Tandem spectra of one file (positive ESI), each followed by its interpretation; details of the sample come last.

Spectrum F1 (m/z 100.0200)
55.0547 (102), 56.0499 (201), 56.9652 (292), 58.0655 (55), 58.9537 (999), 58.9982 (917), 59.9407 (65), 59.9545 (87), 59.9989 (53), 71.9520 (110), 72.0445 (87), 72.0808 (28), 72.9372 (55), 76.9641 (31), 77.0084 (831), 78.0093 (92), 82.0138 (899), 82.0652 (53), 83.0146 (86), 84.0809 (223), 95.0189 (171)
No formula scored well. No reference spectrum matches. tR 15 s.

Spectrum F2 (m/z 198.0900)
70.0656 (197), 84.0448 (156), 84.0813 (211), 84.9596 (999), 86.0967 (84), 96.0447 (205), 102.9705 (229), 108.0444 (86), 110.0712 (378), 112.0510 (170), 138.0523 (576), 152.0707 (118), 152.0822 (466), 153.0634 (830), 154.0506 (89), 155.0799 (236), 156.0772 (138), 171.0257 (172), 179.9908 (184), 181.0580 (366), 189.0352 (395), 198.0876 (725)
Likely formula C8H11N3O3 ([M+H]+, ion C8H12N3O3+). tR 19 s.

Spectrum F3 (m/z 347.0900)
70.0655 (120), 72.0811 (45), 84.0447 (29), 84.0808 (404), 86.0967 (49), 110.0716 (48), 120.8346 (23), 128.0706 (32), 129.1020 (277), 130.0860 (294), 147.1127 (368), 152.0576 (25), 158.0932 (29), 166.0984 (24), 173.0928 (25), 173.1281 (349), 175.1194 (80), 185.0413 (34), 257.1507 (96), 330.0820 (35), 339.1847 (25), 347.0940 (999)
Tentative formulas, best first: C13H19N2O7S+ (score 0.61, explains 83%). The first would be C13H18N2O7S as [M+H]+. Under C13H19N2O7S+: fragments: 185.0413 C12H9S+, 173.0928 C7H13N2O3+, 147.1127 C6H15N2O2+, 130.0860 C6H12NO2+, 129.1020 C6H13N2O+, 128.0706 C6H10NO2+, 86.0967 C5H12N+, 84.0808 C5H10N+, 84.0447 C4H6NO+, 72.0811 C4H10N+, 70.0655 C4H8N+. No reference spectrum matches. tR 20 s.

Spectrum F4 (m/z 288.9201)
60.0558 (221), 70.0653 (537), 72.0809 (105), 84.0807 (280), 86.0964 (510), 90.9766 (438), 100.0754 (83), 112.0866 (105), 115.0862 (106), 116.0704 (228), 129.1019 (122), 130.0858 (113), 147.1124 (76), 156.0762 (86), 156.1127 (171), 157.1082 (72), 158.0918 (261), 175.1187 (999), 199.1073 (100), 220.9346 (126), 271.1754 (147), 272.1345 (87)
Reads as inorganic or metal-containing ion. A better scan would help confirm this. tR 16 s.

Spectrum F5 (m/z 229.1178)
70.0653 (288) (C4H8N+), 72.0809 (234) (C4H10N+), 81.0336 (127) (C5H5O+), 83.0602 (112) (C4H7N2+), 84.0443 (100) (C4H6NO+), 84.0808 (131) (C5H10N+), 86.0964 (256) (C5H12N+), 99.0439 (108) (C5H7O2+), 100.0755 (314) (C5H10NO+), 101.0594 (72) (C5H9O2+), 108.0441 (97) (C6H6NO+), 114.0658 (107), 126.0546 (72) (C6H8NO2+), 129.1017 (70) (C6H13N2O+), 142.0856 (134) (C7H12NO2+), 154.0492 (68) (C7H8NO3+), 182.1170 (335), 183.1102 (175), 184.1077 (80), 193.0969 (130) (C10H13N2O2+), 211.1066 (197) (C10H15N2O3+), 229.1177 (999) (C10H17N2O4+ (precursor))
The ion is C10H17N2O4+. tR 24 s.

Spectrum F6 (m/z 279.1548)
70.0653 (95) (C4H8N+), 72.0810 (32), 80.9478 (246), 81.0337 (37), 84.0808 (457) (C5H10N+), 86.0964 (218) (C5H12N+), 90.9767 (22), 96.0442 (24), 96.9217 (155), 104.0535 (24), 104.1069 (728) (C5H14NO+), 128.0706 (246) (C6H10NO2+), 129.1023 (33), 130.0860 (193) (C6H12NO2+), 147.1125 (81) (C6H15N2O2+), 199.9903 (20), 220.9967 (32), 221.0185 (999), 225.1223 (124) (C11H17N2O3+), 226.0151 (23), 243.1351 (27), 279.1554 (38) (C11H23N2O6+ (precursor))
Likely formula C11H22N2O6 ([M+H]+, ion C11H23N2O6+). Class: Carboxylic acids and derivatives. A better scan would help confirm this. tR 15 s.
Possible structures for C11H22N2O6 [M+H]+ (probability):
- NC(CCCCNCC(=O)C(O)C(O)CO)C(=O)O: 0.36
- NC(CCCCNCC1(O)OCC(O)C1O)C(=O)O: 0.21
- other: 0.43

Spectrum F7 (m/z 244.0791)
70.0653 (100) (C4H8N+), 81.0335 (10) (C5H5O+), 84.0444 (11) (C4H6NO+), 84.0808 (84) (C5H10N+), 86.0963 (12) (C5H12N+), 101.0597 (9) (C5H9O2+), 101.1073 (10), 110.0710 (9), 116.0702 (9) (C5H10NO2+), 124.0370 (11) (C4H7NNaO2+), 129.1020 (39), 130.0862 (18) (C6H12NO2+), 143.0314 (24) (C4H8NaO4+), 147.1127 (22), 148.0367 (11), 153.1021 (32), 180.0650 (16), 198.1242 (9), 203.0521 (9) (C6H12NaO6+), 216.0822 (10), 226.0685 (174) (C8H13NNaO5+), 244.0789 (999) (C8H15NNaO6+ (precursor))
[M+Na]+ of C8H15NO6; a weak lead is N-acetylglucosamine, CC(=O)NC1C(O)OC(CO)C(O)C1O or something close to it. tR 17 s.
Possible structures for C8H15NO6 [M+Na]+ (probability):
- N-acetylglucosamine, CC(=O)NC1C(O)OC(CO)C(O)C1O: 0.33
- N-Acetyl-D-Mannosamine, CC(=O)NC(C=O)C(O)C(O)C(O)CO: 0.19
- other: 0.48

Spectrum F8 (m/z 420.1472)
70.0655 (8) (C4H8N+), 81.0460 (6), 84.0807 (29) (C5H10N+), 104.1212 (7), 130.0858 (7) (C6H12NO2+), 145.0476 (7) (C4H10NaO4+), 214.0674 (7) (C7H13NNaO5+), 258.0949 (126) (C9H17NNaO6+), 388.1255 (9), 420.1471 (999) (C15H27NNaO11+ (precursor))
Tentative composition C15H27NNaO11+. tR 19 s.

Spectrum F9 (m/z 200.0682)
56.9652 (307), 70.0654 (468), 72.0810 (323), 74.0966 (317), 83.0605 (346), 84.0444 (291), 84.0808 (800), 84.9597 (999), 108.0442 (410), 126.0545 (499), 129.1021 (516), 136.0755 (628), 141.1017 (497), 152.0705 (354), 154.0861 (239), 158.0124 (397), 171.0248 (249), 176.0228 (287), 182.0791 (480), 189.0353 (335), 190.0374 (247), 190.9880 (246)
Tentative composition C7H15KNO3+. This ion alone may not settle the call. tR 18 s.

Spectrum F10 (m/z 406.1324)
54.0380 (49), 72.0811 (54) (C4H10N+), 84.0447 (75) (C4H6NO+), 84.0808 (253) (C5H10N+), 85.0287 (57) (C4H5O2+), 87.0194 (51), 93.0124 (47), 93.9211 (48), 102.0549 (57) (C4H8NO2+), 114.0659 (85), 129.1021 (92), 147.1125 (73), 203.0528 (87) (C6H12NaO6+), 226.0697 (116), 244.0785 (67) (C8H15NNaO6+), 406.1295 (999) (C14H25NNaO11+ (precursor))
[M+Na]+ of C14H25NO11; a weak lead is Gal.beta.1-4GlcNAc, CC(=O)NC1C(O)OC(CO)C(OC2OC(CO)C(O)C(O)C2O)C1O or something close to it. Class: Organooxygen compounds. A better scan would help confirm this. tR 20 s.
Possible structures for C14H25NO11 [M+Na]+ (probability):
- Glycan Lacto-N-biose, CC(=O)NC1C(O)OC(CO)C(O)C1OC1OC(CO)C(O)C(O)C1O: 0.15
- CC(=O)NC1C(CO)OC(O)C(O)C1OC1OC(CO)C(O)C(O)C1O: 0.08
- CC(=O)NC1C(O)OC(CO)C(O)C1OC1(CO)OC(CO)C(O)C1O: 0.06
- GlcNAcbeta1-3Galbeta, CC(=O)NC1C(OC2C(O)C(O)OC(CO)C2O)OC(CO)C(O)C1O: 0.04
- Gal.beta.1-4GlcNAc, CC(=O)NC1C(O)OC(CO)C(OC2OC(CO)C(O)C(O)C2O)C1O: 0.04
- other: 0.63

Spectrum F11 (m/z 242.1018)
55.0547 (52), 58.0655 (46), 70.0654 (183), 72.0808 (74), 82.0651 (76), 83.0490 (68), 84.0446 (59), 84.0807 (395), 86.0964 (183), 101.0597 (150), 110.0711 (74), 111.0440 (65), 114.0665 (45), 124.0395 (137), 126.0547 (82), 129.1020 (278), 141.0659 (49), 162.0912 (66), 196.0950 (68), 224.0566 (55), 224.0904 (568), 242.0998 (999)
Precursor loses H2O to 224.0904. Small ions: 126.0547 C6H8NO2+, 124.0395 C6H6NO2+, 111.0440 C6H7O2+, 110.0711 C5H8N3+, 101.0597 C5H9O2+, 86.0964 C5H12N+, 84.0807 C5H10N+, 84.0446 C4H6NO+, 83.0490 C5H7O+, 82.0651 C5H8N+, 72.0808 C4H10N+, 70.0654 C4H8N+, 58.0655 C3H8N+, 55.0547 C4H7+. Possible markers: 86.0964 (leucine or isoleucine immonium), 84.0807 (lysine or pipecolate immonium), 70.0654 (proline immonium). No formula scored well. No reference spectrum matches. tR 26 s.

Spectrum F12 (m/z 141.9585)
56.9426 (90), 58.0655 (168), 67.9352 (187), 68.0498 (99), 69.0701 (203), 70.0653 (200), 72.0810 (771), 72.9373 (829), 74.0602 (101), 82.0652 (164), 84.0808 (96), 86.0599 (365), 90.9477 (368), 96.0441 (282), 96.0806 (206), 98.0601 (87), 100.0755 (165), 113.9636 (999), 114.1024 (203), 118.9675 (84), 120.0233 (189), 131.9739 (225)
Likely iron adduct ion: FeC3H4NO2+. A better scan would help confirm this. tR 25 s.

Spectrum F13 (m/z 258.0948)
70.0654 (41) (C4H8N+), 72.0809 (20) (C4H10N+), 84.0442 (31) (C4H6NO+), 84.0807 (120) (C5H10N+), 86.0966 (27) (C5H12N+), 96.0442 (102) (C5H6NO+), 97.0281 (9) (C5H5O2+), 104.1068 (231) (C5H14NO+), 110.0712 (15), 116.0702 (17) (C5H10NO2+), 124.9998 (16), 129.1019 (79), 130.0859 (23) (C6H12NO2+), 157.0967 (17), 166.0974 (24), 184.0729 (19), 187.1071 (9), 194.0808 (10), 240.0857 (17), 240.1337 (16), 241.1179 (10), 258.0944 (999) (C9H17NNaO6+ (precursor))
[M+Na]+ of C9H17NO6; a weak lead is Methyl 2-acetamido-2-deoxy-glucopyranoside, COC1OC(CO)C(O)C(O)C1NC(C)=O or something close to it. This ion alone may not settle the call. tR 20 s.

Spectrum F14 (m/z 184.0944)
56.9652 (96), 70.0653 (154) (C4H8N+), 84.0444 (92) (C4H6NO+), 84.0806 (130) (C5H10N+), 86.0964 (100) (C5H12N+), 95.0604 (68), 96.0443 (235) (C5H6NO+), 110.0711 (69), 114.0549 (72) (C5H8NO2+), 119.0187 (135), 123.0916 (112), 125.0208 (999) (C4H6NaO3+), 138.0548 (141), 138.0659 (364), 139.0860 (74), 140.0338 (139), 143.0186 (80), 160.0453 (160), 166.0491 (114), 166.0617 (164), 166.0854 (71), 184.0955 (657) (C7H15NNaO3+ (precursor))
[M+Na]+ of C7H15NO3; best candidate, uncertain: Carnitine, C[N+](C)(C)CC(O)CC(=O)O. tR 18 s.
Possible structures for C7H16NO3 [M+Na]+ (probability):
- Carnitine, C[N+](C)(C)CC(O)CC(=O)O: 0.54
- other: 0.46

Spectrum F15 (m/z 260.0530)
70.0654 (127) (C4H8N+), 72.0809 (57) (C4H10N+), 84.0445 (101) (C4H6NO+), 84.0808 (999) (C5H10N+), 86.0599 (65) (C4H8NO+), 86.0964 (668) (C5H12N+), 87.0440 (29), 96.0440 (52) (C5H6NO+), 101.1072 (59), 114.0545 (33), 114.0661 (93), 129.1020 (786), 130.0862 (640) (C6H12NO2+), 146.0921 (91), 147.1125 (897), 158.0124 (81), 160.0867 (57), 189.1225 (50), 200.1027 (54), 242.1133 (87), 242.1863 (63), 260.0512 (181) (C6H15NO8P+ (precursor))
Tentative composition C6H15NO8P+. The call may need more than this one scan. tR 17 s.
Possible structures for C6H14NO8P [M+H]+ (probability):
- glycero-3-phosphoserine, NC(COP(=O)(O)OCC(O)CO)C(=O)O: 0.46
- other: 0.54

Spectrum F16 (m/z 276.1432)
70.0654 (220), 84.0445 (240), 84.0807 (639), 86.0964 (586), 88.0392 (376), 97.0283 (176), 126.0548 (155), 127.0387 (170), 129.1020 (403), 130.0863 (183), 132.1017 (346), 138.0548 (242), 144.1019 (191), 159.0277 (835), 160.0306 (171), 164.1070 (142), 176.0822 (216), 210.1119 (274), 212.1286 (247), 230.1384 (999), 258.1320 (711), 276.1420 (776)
Precursor loses H2O to 258.1320, CH2O2 to 230.1384, C5H8O4 to 144.1019, C6H10O4 to 130.0863. Small ions: 164.1070 C10H14NO+, 144.1019 C7H14NO2+, 132.1017 C6H14NO2+, 130.0863 C6H12NO2+, 129.1020 C6H13N2O+, 127.0387 C6H7O3+, 126.0548 C6H8NO2+, 97.0283 C5H5O2+, 88.0392 C3H6NO2+, 86.0964 C5H12N+, 84.0807 C5H10N+, 84.0445 C4H6NO+, 70.0654 C4H8N+. Possible markers: 86.0964 (leucine or isoleucine immonium), 84.0807 (lysine or pipecolate immonium), 84.0445 (glutamate or glutamine fragment). No formula scored well. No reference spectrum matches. tR 24 s.

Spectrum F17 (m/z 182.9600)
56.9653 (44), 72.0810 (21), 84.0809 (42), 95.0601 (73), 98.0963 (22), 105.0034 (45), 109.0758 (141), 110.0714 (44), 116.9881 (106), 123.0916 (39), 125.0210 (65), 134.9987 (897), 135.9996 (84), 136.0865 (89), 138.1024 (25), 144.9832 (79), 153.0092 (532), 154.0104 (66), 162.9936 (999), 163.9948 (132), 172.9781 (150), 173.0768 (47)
Likely calcium adduct ion: CaC6H2NO2Na+. tR 14 s.

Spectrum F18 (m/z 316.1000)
70.0654 (274) (C4H8N+), 72.0808 (106) (C4H10N+), 84.0446 (41) (C4H6NO+), 84.0808 (429) (C5H10N+), 86.0964 (178) (C5H12N+), 101.0595 (46) (C5H9O2+), 110.0602 (37) (C6H8NO+), 114.0660 (64), 116.0705 (50) (C5H10NO2+), 128.0704 (111) (C6H10NO2+), 129.1021 (184), 130.0864 (157) (C6H12NO2+), 143.1178 (133), 147.1124 (162), 166.0977 (39), 209.1283 (49), 221.1649 (44), 226.0680 (270) (C8H13NNaO5+), 244.0788 (206) (C8H15NNaO6+), 297.1443 (43), 298.0894 (52) (C11H17NNaO7+), 316.1001 (999) (C11H19NNaO8+ (precursor))
Likely N-Acetylmuramic Acid, CC(=O)NC1C(O)OC(CO)C(O)C1OC(C)C(=O)O (C11H19NO8, [M+Na]+). tR 22 s.
Possible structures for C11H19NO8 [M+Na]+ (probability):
- N-Acetylmuramic Acid, CC(=O)NC1C(O)OC(CO)C(O)C1OC(C)C(=O)O: 0.85
- other: 0.15

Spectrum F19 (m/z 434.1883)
70.0653 (91) (C4H8N+), 72.0809 (214) (C4H10N+), 84.0806 (72) (C5H10N+), 110.0962 (40) (C7H12N+), 112.0391 (55) (C5H6NO2+), 112.1119 (51) (C7H14N+), 127.0864 (171) (C6H11N2O+), 129.1383 (39) (C7H17N2+), 151.0865 (51) (C8H11N2O+), 159.0588 (51) (C6H11N2OS+), 169.0970 (410) (C8H13N2O2+), 201.0686 (264) (C8H13N2O2S+), 235.0566 (25), 240.1702 (48) (C12H22N3O2+), 257.1967 (52) (C12H25N4O2+), 266.0979 (38) (C9H20N3O2S2+), 272.1415 (25) (C12H22N3O2S+), 306.1290 (60) (C12H24N3O2S2+), 323.1568 (115) (C12H27N4O2S2+), 374.1654 (22), 416.1760 (72), 434.1884 (999) (C17H32N5O4S2+ (precursor))
Likely formula C17H31N5O4S2 ([M+H]+, ion C17H32N5O4S2+). Class: Carboxylic acids and derivatives. tR 24 s.

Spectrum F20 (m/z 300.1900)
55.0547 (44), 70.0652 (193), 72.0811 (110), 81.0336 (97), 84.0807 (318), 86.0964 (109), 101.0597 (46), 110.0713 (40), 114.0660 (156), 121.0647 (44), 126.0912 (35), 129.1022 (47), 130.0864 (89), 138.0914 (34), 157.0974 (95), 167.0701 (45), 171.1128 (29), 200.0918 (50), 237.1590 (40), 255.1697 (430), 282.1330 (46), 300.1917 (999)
Precursor loses CH3NO to 255.1697. Small ions: 171.1128 C8H15N2O2+, 157.0974 C7H13N2O2+, 138.0914 C8H12NO+, 130.0864 C6H12NO2+, 129.1022 C6H13N2O+, 126.0912 C7H12NO+, 121.0647 C8H9O+, 114.0660 C4H8N3O+, 110.0713 C5H8N3+, 101.0597 C5H9O2+, 86.0964 C5H12N+, 84.0807 C5H10N+, 81.0336 C5H5O+, 72.0811 C4H10N+, 70.0652 C4H8N+, 55.0547 C4H7+. Possible markers: 86.0964 (leucine or isoleucine immonium), 84.0807 (lysine or pipecolate immonium), 70.0652 (proline immonium). No formula scored well. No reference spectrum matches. tR 25 s.

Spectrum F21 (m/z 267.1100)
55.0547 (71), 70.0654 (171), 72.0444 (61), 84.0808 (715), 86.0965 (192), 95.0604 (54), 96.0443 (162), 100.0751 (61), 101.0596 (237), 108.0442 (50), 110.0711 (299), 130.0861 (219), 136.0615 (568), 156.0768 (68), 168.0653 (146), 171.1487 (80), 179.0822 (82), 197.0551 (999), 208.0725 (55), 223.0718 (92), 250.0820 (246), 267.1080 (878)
Small ions: 168.0653 C8H10NO3+, 156.0768 C6H10N3O2+, 136.0615 C5H6N5+, 130.0861 C6H12NO2+, 110.0711 C5H8N3+, 108.0442 C6H6NO+, 101.0596 C5H9O2+, 96.0443 C5H6NO+, 95.0604 C5H7N2+, 86.0965 C5H12N+, 84.0808 C5H10N+, 72.0444 C3H6NO+, 70.0654 C4H8N+, 55.0547 C4H7+. Possible markers: 136.0615 (protonated adenine), 110.0711 (histidine immonium), 86.0965 (leucine or isoleucine immonium). No formula scored well. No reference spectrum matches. tR 20 s.

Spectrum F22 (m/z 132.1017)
61.0110 (38), 69.0701 (20), 72.9373 (93), 86.0600 (21), 86.0964 (999) (C5H12N+), 87.0262 (68), 87.0552 (29), 87.0996 (28), 90.0548 (735) (C3H8NO2+), 90.9031 (50), 90.9476 (38), 113.9635 (51), 132.1014 (22) (C6H14NO2+ (precursor))
Likely formula C6H13NO2 ([M+H]+, ion C6H14NO2+). Class: Carboxylic acids and derivatives. A better scan would help confirm this. tR 23 s.
Possible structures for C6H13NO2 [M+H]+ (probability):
- 2-(propan-2-ylamino)propanoic acid, CC(C)NC(C)C(=O)O: 0.23
- Leucine, CC(C)CC(N)C(=O)O: 0.07
- other: 0.70

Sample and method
Species: Rattus
Acquired on: Q Exactive
Study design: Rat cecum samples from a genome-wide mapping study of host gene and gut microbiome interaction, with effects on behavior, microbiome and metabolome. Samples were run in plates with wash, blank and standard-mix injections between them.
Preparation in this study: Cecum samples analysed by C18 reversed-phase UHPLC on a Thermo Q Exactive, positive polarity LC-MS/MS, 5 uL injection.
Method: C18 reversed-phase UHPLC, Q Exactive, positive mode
Material: cecum
Dataset: SEED - Rat Cecum
Tags: SEED, CMI, rat, cecum
